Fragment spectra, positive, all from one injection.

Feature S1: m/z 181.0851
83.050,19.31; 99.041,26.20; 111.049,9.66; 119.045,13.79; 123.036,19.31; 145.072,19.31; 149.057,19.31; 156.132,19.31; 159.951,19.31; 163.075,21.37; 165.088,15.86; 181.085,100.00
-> Best ion formula, uncertain: C10H13O3+. This scan alone may not settle the call. Elutes at 3.8 min.

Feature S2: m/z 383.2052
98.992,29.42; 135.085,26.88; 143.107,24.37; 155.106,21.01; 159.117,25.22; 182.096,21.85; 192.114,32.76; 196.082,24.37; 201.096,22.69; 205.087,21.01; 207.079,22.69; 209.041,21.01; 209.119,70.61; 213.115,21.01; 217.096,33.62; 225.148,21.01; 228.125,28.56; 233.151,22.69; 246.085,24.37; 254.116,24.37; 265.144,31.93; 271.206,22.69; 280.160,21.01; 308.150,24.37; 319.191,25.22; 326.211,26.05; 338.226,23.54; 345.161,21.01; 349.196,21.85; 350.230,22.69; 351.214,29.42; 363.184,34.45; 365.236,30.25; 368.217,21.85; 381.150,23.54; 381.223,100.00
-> Mass differences fit CH2O2 + H2O to 319.191. Elutes at 3.9 min.

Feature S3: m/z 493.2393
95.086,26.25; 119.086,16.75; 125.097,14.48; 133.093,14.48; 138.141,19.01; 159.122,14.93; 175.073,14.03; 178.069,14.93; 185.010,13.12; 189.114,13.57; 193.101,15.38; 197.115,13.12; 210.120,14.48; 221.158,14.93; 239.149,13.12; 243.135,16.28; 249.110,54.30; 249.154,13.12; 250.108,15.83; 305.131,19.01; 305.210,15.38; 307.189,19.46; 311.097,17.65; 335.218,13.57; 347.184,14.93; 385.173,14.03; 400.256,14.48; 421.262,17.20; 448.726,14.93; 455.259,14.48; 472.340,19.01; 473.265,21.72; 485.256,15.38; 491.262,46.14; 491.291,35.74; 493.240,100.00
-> Mass differences fit C6H10O4 to 347.184. Small ions: 95.086 C7H11+. Elutes at 4.7 min.

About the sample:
Instrument: maXis
Method: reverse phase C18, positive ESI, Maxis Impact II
Run type: blank
Dataset: Lululemon clothes study
